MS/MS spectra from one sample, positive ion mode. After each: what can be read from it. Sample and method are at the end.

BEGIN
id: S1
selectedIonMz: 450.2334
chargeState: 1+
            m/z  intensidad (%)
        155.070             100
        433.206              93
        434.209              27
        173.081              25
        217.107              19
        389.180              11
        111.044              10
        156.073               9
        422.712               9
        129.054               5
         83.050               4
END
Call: Precursor loses NH3 to 433.206. Fragment formulas: 433.206 C20H33O10+, 389.180 C18H29O9+, 217.107 C10H17O5+, 173.081 C8H13O4+, 129.054 C6H9O3+, 111.044 C6H7O2+. [M+NH4]+ of C20H32O10, probably 1,4,7,14,17,20-hexaoxacyclohexacosane-8,13,21,26-tetrone, O=C1CCCCC(=O)OCCOCCOC(=O)CCCCC(=O)OCCOCCO1. Class: Carboxylic acids and derivatives. Estimated probability 0.74. Elutes at 10.9 min.
Candidates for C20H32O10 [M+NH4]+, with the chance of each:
- 0.74 1,4,7,14,17,20-hexaoxacyclohexacosane-8,13,21,26-tetrone, O=C1CCCCC(=O)OCCOCCOC(=O)CCCCC(=O)OCCOCCO1
- 0.26 not listed

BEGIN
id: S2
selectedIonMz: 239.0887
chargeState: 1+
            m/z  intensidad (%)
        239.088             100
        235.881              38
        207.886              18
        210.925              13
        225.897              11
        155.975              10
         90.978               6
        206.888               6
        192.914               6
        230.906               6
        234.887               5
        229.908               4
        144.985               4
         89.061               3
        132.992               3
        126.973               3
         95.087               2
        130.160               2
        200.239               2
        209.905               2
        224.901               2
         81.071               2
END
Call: Ion formula C10H16NaO5+; adduct and structure open. Another ion of the same compound would help confirm this. Elutes at 10.9 min.

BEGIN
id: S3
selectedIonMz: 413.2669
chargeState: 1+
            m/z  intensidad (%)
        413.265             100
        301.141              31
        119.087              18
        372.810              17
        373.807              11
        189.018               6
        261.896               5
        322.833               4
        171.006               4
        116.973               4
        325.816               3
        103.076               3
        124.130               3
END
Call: Tentatively Dioctyl Phthalate, CCCCCCCCOC(=O)c1ccccc1C(=O)OCCCCCCCC or a related isomer (C24H38O4, [M+Na]+). Estimated probability 0.63. Elutes at 10.9 min.
Candidates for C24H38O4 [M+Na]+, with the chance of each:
- 0.25 Diisooctyl phthalate, CC(C)CCCCCOC(=O)c1ccccc1C(=O)OCCCCCC(C)C
- 0.20 Dioctyl Phthalate, CCCCCCCCOC(=O)c1ccccc1C(=O)OCCCCCCCC
- 0.11 Bis(2-ethylhexyl) terephthalate, CCCCC(CC)COC(=O)c1ccc(C(=O)OCC(CC)CCCC)cc1
- 0.09 bis(2-ethylhexyl) benzene-1,3-dicarboxylate, CCCCC(CC)COC(=O)c1cccc(C(=O)OCC(CC)CCCC)c1
- 0.35 not listed

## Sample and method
Organism or sample type: Homo sapiens
Instrument: Q Exactive
Study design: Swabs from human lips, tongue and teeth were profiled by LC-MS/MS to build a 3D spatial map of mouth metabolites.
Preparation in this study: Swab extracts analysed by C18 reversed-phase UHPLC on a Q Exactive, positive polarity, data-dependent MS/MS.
Material: mouth swab
Method: C18 RP-UHPLC, Q Exactive, positive mode
Project: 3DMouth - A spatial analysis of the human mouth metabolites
